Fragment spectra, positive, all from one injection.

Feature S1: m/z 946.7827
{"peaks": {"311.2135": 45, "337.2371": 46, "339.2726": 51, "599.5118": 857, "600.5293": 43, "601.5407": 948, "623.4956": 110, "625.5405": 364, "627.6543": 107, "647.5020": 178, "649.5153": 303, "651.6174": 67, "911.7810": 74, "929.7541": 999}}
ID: Best ion formula, uncertain: C61H104NO6+. Eluted at 26.9 min.
Peak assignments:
  337.2371 C20H33O4+
  601.5407 C36H73O6+
  625.5405 C38H73O6+
  647.5020 C43H67O4+

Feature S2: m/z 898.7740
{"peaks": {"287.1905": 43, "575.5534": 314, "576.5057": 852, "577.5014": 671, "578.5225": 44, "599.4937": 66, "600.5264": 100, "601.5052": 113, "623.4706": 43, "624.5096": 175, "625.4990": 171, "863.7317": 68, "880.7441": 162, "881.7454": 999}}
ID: Composition C57H102NO6+; not identified further. The selected precursor is its M+2 isotope peak. Eluted at 27.1 min.

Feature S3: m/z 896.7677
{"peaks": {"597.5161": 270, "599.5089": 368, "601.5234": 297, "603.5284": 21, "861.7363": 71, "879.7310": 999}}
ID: Composition C57H102NO6+; not identified further. Eluted at 26.9 min.

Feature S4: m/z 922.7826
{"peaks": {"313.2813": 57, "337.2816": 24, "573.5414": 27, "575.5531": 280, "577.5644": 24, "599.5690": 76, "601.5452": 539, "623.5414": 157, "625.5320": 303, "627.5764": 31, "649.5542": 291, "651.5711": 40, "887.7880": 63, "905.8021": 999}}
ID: Composition C59H104NO6+; not identified further. This scan alone may not settle the call. Eluted at 27.1 min.

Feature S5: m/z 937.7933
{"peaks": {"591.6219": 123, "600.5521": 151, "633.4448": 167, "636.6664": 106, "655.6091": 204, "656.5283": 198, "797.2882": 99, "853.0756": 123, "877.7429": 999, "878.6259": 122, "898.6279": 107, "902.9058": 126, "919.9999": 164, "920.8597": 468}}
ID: Best ion formula, uncertain: C59H105N2O6+. Another ion of the same compound would help confirm this. Eluted at 26.8 min.

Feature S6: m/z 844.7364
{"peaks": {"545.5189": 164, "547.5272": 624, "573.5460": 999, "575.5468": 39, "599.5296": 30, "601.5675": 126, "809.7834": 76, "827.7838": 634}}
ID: Best ion formula, uncertain: C53H98NO6+. This scan alone may not settle the call. Eluted at 26.7 min.

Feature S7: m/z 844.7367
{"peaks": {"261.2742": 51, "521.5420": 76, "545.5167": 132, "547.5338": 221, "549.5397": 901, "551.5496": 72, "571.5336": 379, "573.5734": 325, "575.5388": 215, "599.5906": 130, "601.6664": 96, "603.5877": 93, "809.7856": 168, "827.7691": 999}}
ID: Best ion formula, uncertain: C53H98NO6+. Eluted at 27.0 min.
Peak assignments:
  545.5167 C36H67NO2+•
  549.5397 C40H69+
  571.5336 C38H69NO2+•
  575.5388 C38H71O3+

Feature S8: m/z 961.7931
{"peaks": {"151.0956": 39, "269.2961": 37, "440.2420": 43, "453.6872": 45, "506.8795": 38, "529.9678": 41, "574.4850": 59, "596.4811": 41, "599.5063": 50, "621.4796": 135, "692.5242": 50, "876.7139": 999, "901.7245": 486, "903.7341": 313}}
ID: Best ion formula, uncertain: C61H105N2O6+. Another ion of the same compound would help confirm this. Eluted at 26.8 min.

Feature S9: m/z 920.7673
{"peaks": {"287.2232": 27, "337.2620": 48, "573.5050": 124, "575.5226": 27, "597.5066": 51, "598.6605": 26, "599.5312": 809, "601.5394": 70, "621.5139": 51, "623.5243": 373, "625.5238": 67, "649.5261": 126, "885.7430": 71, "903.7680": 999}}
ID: Best ion formula, uncertain: C59H102NO6+. This scan alone may not settle the call. Eluted at 26.6 min.
Peak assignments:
  597.5066 C36H69O6+
  601.5394 C36H73O6+
  623.5243 C38H71O6+
  649.5261 C39H71NO6+•
  903.7680 C59H101NO5+•

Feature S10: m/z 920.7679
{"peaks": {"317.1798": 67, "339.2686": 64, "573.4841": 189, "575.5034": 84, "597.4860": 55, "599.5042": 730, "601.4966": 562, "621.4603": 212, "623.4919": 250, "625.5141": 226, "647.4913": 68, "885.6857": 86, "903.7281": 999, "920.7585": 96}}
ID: Composition C59H102NO6+; not identified further. Eluted at 26.8 min.

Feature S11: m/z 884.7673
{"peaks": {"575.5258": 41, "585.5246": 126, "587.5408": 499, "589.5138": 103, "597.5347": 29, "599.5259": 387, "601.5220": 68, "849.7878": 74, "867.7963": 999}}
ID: Best ion formula, uncertain: C56H102NO6+. This scan alone may not settle the call. Eluted at 27.0 min.

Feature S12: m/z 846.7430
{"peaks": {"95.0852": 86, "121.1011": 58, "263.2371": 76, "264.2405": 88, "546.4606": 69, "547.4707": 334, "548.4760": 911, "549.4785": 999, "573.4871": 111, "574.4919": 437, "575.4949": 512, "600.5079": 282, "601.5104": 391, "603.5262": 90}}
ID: Composition C53H98NO6+; not identified further. The selected precursor is its M+2 isotope peak. Eluted at 26.7 min.

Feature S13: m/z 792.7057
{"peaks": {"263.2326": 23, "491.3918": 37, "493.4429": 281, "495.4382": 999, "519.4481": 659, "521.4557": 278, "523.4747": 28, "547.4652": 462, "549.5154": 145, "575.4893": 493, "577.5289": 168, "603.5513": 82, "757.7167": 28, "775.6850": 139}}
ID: Composition C49H94NO6+; not identified further. Eluted at 26.7 min.

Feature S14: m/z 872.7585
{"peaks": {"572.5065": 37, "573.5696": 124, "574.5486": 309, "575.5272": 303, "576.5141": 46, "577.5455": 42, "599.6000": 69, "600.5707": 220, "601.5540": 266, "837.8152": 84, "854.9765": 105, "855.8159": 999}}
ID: Best ion formula, uncertain: C55H100NO6+. The selected precursor is its M+2 isotope peak. Eluted at 26.8 min.

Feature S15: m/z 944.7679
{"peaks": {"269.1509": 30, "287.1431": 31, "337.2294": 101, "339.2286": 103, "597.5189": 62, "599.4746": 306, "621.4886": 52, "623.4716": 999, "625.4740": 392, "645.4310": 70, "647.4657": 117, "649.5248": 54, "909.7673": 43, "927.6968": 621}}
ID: Best ion formula, uncertain: C61H102NO6+. This scan alone may not settle the call. Eluted at 26.6 min.

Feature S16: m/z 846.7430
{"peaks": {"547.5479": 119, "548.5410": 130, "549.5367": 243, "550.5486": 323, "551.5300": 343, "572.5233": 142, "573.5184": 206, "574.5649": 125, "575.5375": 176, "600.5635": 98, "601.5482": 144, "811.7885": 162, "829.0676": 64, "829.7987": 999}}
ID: Best ion formula, uncertain: C53H98NO6+. The selected precursor is its M+2 isotope peak. Eluted at 26.9 min.

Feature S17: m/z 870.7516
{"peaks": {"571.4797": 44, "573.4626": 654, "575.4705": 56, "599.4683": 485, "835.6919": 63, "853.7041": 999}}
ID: Best ion formula, uncertain: C55H100NO6+. Some main peaks are unassigned, so the spectrum may be mixed. Eluted at 26.7 min.

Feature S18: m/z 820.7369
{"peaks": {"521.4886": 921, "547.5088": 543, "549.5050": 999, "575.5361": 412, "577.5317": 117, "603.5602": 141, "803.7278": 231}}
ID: Best ion formula, uncertain: C51H98NO6+. This scan alone may not settle the call. Eluted at 27.1 min.

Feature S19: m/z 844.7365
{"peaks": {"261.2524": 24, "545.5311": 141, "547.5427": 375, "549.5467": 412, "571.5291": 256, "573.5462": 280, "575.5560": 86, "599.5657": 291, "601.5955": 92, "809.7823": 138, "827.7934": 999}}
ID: Best ion formula, uncertain: C53H98NO6+. Eluted at 26.8 min.

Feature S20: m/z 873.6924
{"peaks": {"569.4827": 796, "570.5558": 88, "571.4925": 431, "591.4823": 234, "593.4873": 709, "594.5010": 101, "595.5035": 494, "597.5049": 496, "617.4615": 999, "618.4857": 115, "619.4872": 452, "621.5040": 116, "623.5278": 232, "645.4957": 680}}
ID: Best ion formula, uncertain: C55H94NaO6+. This scan alone may not settle the call. Eluted at 26.6 min.

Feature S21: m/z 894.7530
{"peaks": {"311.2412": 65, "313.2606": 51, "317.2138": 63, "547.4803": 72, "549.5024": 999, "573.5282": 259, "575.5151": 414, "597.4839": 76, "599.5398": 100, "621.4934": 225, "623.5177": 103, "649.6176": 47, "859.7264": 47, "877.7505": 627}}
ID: Best ion formula, uncertain: C57H100NO6+. Likely class: Glycerolipids. Eluted at 26.8 min.
Peak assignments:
  549.5024 C39H65O+
  573.5282 C41H67N+•
  599.5398 C40H71O3+
  877.7505 C57H99NO5+•

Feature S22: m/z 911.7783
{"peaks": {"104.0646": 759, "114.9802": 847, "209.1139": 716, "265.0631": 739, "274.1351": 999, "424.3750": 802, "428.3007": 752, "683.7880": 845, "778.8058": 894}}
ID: Best ion formula, uncertain: C57H103N2O6+. Another ion of the same compound would help confirm this. Eluted at 26.8 min.

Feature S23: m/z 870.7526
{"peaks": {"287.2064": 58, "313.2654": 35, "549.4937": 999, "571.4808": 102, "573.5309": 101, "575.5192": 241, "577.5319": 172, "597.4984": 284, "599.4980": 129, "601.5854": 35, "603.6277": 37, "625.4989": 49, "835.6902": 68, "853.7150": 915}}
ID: Composition C55H100NO6+; not identified further. Eluted at 27.1 min.

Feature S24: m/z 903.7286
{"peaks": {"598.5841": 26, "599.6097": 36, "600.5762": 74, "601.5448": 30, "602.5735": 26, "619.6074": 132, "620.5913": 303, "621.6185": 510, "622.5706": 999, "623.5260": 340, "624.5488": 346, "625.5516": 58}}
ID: Best ion formula, uncertain: C57H98NaO6+. The selected precursor is its M+2 isotope peak. Eluted at 26.9 min.

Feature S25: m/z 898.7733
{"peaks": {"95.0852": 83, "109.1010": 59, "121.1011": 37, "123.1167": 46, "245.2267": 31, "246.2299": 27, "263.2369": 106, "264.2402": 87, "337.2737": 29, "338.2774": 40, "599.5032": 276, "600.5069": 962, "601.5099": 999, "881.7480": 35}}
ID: Composition C57H102NO6+; not identified further. The selected precursor is its M+2 isotope peak. Eluted at 26.8 min.

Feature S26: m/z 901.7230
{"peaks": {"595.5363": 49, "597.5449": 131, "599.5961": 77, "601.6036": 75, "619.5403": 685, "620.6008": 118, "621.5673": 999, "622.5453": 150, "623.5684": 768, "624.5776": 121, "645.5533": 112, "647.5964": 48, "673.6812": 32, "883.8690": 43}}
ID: Best ion formula, uncertain: C57H98NaO6+. This scan alone may not settle the call. Eluted at 27.0 min.

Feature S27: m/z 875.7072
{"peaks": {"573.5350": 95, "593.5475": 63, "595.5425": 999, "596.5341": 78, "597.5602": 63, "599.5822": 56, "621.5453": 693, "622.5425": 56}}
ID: Best ion formula, uncertain: C55H96NaO6+. Eluted at 26.8 min.
Peak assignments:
  593.5475 C36H74NaO4+
  597.5602 C41H73O2+
  621.5453 C39H73O5+

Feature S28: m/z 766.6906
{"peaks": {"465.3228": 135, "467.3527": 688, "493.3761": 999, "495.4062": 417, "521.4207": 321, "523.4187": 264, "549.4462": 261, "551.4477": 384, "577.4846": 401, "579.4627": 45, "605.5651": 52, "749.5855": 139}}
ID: Best ion formula, uncertain: C47H92NO6+. Some main peaks are unassigned, so the spectrum may be mixed. Eluted at 26.7 min.

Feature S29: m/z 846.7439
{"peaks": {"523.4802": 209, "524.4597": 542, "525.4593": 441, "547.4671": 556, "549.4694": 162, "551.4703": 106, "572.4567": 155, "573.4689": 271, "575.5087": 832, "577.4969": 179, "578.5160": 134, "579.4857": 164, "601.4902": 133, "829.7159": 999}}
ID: Composition C53H98NO6+; not identified further. The selected precursor is its M+2 isotope peak. Eluted at 27.0 min.

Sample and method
Instrument: LTQ Velos ETD
Run type: pooled QC
Method: LC-MS/MS lipidomics positive mode
Dataset: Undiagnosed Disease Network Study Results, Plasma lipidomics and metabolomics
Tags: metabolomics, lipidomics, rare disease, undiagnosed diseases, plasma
